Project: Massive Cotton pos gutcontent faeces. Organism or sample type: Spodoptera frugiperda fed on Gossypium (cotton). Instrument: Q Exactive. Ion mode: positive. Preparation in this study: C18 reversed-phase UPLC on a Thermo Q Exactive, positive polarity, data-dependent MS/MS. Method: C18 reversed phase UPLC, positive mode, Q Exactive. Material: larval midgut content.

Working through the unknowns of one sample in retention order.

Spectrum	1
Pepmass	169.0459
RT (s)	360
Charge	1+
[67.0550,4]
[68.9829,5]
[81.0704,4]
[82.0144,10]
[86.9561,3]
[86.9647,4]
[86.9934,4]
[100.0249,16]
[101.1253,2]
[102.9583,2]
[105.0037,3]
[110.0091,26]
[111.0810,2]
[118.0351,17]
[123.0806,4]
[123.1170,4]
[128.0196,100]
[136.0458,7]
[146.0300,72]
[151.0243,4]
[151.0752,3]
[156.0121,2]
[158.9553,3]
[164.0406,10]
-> Likely magnesium adduct ion: MgC5H9N2O3+.

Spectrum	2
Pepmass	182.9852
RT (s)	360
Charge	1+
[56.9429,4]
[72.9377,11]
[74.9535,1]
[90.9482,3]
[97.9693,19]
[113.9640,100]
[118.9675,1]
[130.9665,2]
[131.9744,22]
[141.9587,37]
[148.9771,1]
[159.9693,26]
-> Likely inorganic or metal-containing ion.

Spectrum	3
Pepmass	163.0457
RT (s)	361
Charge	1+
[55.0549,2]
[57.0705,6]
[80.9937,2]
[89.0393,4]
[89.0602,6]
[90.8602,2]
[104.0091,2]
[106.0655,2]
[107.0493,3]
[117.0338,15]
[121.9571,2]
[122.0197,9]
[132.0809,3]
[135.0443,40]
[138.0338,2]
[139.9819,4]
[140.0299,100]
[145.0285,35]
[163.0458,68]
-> Unknown.

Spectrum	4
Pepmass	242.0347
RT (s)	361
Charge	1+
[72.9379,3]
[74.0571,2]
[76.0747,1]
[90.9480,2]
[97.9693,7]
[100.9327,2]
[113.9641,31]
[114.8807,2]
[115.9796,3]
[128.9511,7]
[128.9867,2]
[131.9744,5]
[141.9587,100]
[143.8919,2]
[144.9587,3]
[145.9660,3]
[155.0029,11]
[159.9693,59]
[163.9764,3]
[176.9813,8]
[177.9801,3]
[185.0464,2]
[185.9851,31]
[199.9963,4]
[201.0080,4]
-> Likely inorganic or metal-containing ion.

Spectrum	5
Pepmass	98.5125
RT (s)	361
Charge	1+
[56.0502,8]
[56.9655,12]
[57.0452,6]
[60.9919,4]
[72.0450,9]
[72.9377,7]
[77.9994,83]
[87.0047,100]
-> No annotation.

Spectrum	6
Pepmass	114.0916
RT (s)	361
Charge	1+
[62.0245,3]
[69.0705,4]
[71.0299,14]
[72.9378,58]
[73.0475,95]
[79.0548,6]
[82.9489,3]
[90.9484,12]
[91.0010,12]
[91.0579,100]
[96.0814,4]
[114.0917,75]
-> Ion formula probably C6H12NO+. The call may need more than this one scan. Some main peaks are unassigned, so the spectrum may be mixed.

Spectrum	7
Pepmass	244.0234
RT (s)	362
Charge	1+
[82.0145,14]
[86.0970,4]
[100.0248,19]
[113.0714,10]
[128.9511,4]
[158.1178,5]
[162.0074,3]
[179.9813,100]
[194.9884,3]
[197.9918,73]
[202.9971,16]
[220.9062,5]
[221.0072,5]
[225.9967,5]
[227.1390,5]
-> No annotation.

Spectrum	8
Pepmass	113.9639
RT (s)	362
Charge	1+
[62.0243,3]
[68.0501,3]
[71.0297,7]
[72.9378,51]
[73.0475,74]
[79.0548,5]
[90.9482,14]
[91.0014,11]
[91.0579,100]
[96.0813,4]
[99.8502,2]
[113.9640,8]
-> Likely iron adduct ion: FeC2H4NO+. A better scan would help confirm this.
